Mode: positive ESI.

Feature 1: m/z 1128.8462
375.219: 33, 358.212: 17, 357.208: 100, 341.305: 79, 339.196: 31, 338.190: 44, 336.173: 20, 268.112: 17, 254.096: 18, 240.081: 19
No formula scored well. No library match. Observed at 43.4 min.

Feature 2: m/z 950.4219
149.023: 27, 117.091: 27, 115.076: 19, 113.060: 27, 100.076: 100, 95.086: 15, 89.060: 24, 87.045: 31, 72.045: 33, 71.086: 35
By mass alone: 89.060 C4H9O2+, 87.045 C4H7O2+, 72.045 C3H6NO+, 71.086 C5H11+. Commonly read as 89.060 (polyethylene glycol unit), though other structures fit. No formula scored well. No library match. Observed at 43.7 min.

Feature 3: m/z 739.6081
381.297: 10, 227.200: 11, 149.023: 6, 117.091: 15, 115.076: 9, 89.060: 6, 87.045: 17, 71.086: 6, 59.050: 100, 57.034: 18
Tentatively the lipid MG 18:0 (C21H42O4, [2M+Na]+). This ion alone may not settle the call. Observed at 43.6 min.
Peak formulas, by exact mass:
  57.034: C3H5O+
  59.050: C3H7O+
  71.086: C5H11+
  87.045: C4H7O2+
  115.076: C6H11O2+
  117.091: C6H13O2+
  227.200: C14H27O2+
  381.297: C21H42NaO4+

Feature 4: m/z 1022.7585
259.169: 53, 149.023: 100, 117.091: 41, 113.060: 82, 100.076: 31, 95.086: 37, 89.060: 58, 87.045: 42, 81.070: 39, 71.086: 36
Best ion formula, uncertain: C51H108NO18+. This spectrum alone may not be enough to confirm it. Observed at 43.3 min.
Peak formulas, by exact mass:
  71.086: C5H11+
  81.070: C6H9+
  87.045: C4H7O2+
  89.060: C4H9O2+
  95.086: C7H11+
  113.060: C6H9O2+
  117.091: C6H13O2+
  259.169: C17H23O2+

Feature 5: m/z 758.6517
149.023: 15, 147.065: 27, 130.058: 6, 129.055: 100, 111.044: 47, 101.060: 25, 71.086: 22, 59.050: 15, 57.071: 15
Formula candidates: C44H88NO8+ (score 0.53, explains 91%). If right, neutral C44H87NO8, [M+H]+. If C44H88NO8+: fragments: 147.065 C6H11O4+, 129.055 C6H9O3+, 111.044 C6H7O2+, 101.060 C5H9O2+, 71.086 C5H11+, 59.050 C3H7O+, 57.071 C4H9+. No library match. Observed at 43.3 min.

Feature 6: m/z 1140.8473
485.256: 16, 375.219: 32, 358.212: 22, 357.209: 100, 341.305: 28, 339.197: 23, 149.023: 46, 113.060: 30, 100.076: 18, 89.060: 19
By mass alone: 89.060 C4H9O2+. Commonly read as 89.060 (polyethylene glycol unit), though other structures fit. No formula scored well. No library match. Observed at 43.6 min.

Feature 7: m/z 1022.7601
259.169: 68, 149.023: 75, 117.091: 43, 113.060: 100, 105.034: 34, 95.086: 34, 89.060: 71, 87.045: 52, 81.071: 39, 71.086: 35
By mass alone: 89.060 C4H9O2+, 87.045 C4H7O2+, 81.071 C6H9+, 71.086 C5H11+. Commonly read as 89.060 (polyethylene glycol unit), though other structures fit. No formula scored well. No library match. Observed at 43.5 min.

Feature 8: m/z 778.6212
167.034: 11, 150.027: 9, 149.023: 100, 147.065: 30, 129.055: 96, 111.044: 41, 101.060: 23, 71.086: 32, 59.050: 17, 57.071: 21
By mass alone: 71.086 C5H11+, 59.050 C3H7O+, 57.071 C4H9+. No formula scored well. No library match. Observed at 43.6 min.

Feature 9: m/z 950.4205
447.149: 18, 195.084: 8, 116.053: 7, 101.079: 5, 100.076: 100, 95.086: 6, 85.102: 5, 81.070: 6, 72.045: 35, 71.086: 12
By mass alone: 85.102 C6H13+, 81.070 C6H9+, 72.045 C3H6NO+, 71.086 C5H11+. No formula scored well. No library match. Observed at 43.4 min.

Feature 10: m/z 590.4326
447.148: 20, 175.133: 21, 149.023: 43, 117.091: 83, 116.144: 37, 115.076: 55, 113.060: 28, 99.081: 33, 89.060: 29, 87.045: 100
By mass alone: 116.144 C7H18N+, 89.060 C4H9O2+, 87.045 C4H7O2+. Commonly read as 89.060 (polyethylene glycol unit), though other structures fit. Formula candidates: C31H60NO9+ (score 0.09, explains 96%). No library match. Observed at 43.2 min.

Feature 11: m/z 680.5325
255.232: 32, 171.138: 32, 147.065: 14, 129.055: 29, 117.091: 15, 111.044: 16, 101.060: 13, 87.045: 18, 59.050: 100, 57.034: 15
By mass alone: 87.045 C4H7O2+, 59.050 C3H7O+, 57.034 C3H5O+. Formula candidates: C36H74NO10+ (score 0.10, explains 94%). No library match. Observed at 43.5 min.

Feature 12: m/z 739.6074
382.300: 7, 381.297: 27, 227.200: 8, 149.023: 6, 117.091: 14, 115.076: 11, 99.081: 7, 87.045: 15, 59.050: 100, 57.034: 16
By mass alone: 87.045 C4H7O2+, 59.050 C3H7O+, 57.034 C3H5O+. No formula scored well. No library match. Observed at 43.4 min.

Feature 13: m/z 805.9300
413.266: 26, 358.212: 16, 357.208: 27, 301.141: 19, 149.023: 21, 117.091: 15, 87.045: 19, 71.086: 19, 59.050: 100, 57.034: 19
By mass alone: 87.045 C4H7O2+, 71.086 C5H11+, 59.050 C3H7O+, 57.034 C3H5O+. No formula scored well. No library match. Observed at 43.5 min.

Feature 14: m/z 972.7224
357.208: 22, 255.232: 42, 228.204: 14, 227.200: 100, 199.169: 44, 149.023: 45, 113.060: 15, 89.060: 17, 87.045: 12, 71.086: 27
By mass alone: 89.060 C4H9O2+, 87.045 C4H7O2+, 71.086 C5H11+. Commonly read as 89.060 (polyethylene glycol unit), though other structures fit. No formula scored well. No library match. Observed at 43.5 min.

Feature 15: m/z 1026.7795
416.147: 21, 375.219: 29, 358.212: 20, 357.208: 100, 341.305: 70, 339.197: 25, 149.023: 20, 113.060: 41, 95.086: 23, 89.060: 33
By mass alone: 89.060 C4H9O2+. Commonly read as 89.060 (polyethylene glycol unit), though other structures fit. No formula scored well. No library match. Observed at 43.6 min.

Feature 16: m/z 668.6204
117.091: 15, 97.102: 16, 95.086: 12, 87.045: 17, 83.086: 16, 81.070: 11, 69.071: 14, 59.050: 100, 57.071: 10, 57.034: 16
Best ion formula, uncertain: C41H82NO5+. Observed at 43.6 min.
Peak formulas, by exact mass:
  57.034: C3H5O+
  57.071: C4H9+
  59.050: C3H7O+
  69.071: C5H9+
  81.070: C6H9+
  83.086: C6H11+
  87.045: C4H7O2+
  95.086: C7H11+
  97.102: C7H13+
  117.091: C6H13O2+

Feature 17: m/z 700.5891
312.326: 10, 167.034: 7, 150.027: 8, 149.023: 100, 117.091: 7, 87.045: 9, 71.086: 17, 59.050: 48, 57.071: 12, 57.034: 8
By mass alone: 87.045 C4H7O2+, 71.086 C5H11+, 59.050 C3H7O+, 57.071 C4H9+, 57.034 C3H5O+. No formula scored well. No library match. Observed at 43.5 min.

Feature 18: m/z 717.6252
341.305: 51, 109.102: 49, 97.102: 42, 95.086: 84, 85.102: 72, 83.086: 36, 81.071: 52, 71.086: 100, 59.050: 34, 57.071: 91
Best ion formula, uncertain: C42H85O8+. This ion alone may not settle the call. Observed at 43.3 min.
Peak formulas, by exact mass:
  57.071: C4H9+
  59.050: C3H7O+
  71.086: C5H11+
  81.071: C6H9+
  83.086: C6H11+
  85.102: C6H13+
  95.086: C7H11+
  97.102: C7H13+
  109.102: C8H13+
  341.305: C21H41O3+

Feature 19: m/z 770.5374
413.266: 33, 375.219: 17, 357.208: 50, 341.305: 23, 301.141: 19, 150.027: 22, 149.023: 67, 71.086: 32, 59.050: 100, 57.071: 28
By mass alone: 71.086 C5H11+, 59.050 C3H7O+, 57.071 C4H9+. No formula scored well. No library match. Observed at 43.5 min.

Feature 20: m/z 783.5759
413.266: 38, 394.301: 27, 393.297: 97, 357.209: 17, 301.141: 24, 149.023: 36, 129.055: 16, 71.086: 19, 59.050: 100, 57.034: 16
By mass alone: 71.086 C5H11+, 59.050 C3H7O+, 57.034 C3H5O+. No formula scored well. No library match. Observed at 43.4 min.

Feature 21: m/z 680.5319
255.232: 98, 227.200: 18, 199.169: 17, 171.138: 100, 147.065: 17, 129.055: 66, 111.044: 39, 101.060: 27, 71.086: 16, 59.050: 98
By mass alone: 71.086 C5H11+, 59.050 C3H7O+. Formula candidates: C36H74NO10+ (score 0.12, explains 93%). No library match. Observed at 43.3 min.

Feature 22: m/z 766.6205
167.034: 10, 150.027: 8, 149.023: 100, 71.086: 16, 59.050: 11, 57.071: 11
By mass alone: 71.086 C5H11+, 59.050 C3H7O+, 57.071 C4H9+. No formula scored well. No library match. Observed at 43.4 min.

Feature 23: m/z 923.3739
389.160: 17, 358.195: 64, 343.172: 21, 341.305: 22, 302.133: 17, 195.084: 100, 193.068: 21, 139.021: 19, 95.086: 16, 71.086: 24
By mass alone: 71.086 C5H11+. No formula scored well. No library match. Observed at 43.6 min.

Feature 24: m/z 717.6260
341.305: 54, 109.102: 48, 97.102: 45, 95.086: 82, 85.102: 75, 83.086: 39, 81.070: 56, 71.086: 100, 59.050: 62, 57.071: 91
Best ion formula, uncertain: C42H85O8+. Class: Glycerolipids. This ion alone may not settle the call. Observed at 43.5 min.
Peak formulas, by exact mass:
  57.071: C4H9+
  59.050: C3H7O+
  71.086: C5H11+
  81.070: C6H9+
  83.086: C6H11+
  85.102: C6H13+
  95.086: C7H11+
  97.102: C7H13+
  109.102: C8H13+
  341.305: C21H41O3+

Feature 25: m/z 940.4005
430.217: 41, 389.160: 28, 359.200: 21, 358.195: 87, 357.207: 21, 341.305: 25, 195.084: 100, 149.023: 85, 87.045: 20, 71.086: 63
By mass alone: 87.045 C4H7O2+, 71.086 C5H11+. No formula scored well. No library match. Observed at 43.6 min.

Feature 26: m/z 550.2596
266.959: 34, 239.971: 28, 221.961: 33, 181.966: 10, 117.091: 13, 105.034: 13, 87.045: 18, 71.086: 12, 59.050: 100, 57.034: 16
By mass alone: 87.045 C4H7O2+, 71.086 C5H11+, 59.050 C3H7O+, 57.034 C3H5O+. No formula scored well. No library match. Observed at 43.3 min.

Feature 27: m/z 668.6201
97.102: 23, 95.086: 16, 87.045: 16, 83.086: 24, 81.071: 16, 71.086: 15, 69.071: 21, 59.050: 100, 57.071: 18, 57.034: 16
Best ion formula, uncertain: C41H82NO5+. Observed at 43.3 min.
Peak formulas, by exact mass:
  57.034: C3H5O+
  57.071: C4H9+
  59.050: C3H7O+
  69.071: C5H9+
  71.086: C5H11+
  81.071: C6H9+
  83.086: C6H11+
  87.045: C4H7O2+
  95.086: C7H11+
  97.102: C7H13+

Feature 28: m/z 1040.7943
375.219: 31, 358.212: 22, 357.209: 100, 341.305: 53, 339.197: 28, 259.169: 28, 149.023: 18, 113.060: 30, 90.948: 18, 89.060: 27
By mass alone: 89.060 C4H9O2+. Commonly read as 89.060 (polyethylene glycol unit), though other structures fit. No formula scored well. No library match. Observed at 43.6 min.

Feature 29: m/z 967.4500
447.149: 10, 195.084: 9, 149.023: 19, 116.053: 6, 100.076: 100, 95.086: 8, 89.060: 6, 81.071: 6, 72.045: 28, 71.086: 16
By mass alone: 89.060 C4H9O2+, 81.071 C6H9+, 72.045 C3H6NO+, 71.086 C5H11+. No formula scored well. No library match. Observed at 43.2 min.

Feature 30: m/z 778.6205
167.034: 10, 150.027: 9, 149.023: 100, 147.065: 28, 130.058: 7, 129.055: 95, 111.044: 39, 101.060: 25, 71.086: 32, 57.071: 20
By mass alone: 71.086 C5H11+, 57.071 C4H9+. No formula scored well. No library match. Observed at 43.3 min.

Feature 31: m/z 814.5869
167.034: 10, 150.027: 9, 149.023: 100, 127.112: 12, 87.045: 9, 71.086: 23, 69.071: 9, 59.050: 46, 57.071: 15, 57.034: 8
By mass alone: 87.045 C4H7O2+, 71.086 C5H11+, 69.071 C5H9+, 59.050 C3H7O+, 57.071 C4H9+, 57.034 C3H5O+. No formula scored well. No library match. Observed at 43.5 min.

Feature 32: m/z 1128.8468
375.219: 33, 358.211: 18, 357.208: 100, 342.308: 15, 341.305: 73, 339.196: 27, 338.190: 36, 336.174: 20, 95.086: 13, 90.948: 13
No formula scored well. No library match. Observed at 43.6 min.

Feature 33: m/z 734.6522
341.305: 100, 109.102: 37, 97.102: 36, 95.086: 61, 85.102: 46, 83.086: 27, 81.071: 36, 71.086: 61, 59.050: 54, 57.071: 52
By mass alone: 97.102 C7H13+, 85.102 C6H13+, 83.086 C6H11+, 81.071 C6H9+, 71.086 C5H11+, 59.050 C3H7O+, 57.071 C4H9+. Formula candidates: C42H88NO8+ (score 0.18, explains 96%). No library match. Observed at 43.2 min.

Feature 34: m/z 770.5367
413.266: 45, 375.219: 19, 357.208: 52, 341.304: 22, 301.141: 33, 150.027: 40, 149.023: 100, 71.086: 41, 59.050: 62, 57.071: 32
By mass alone: 71.086 C5H11+, 59.050 C3H7O+, 57.071 C4H9+. No formula scored well. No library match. Observed at 43.4 min.

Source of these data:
Organism or sample type: Theonella swinhoei
Acquired on: Q Exactive
Run details: strain: yellow chemotype
Title: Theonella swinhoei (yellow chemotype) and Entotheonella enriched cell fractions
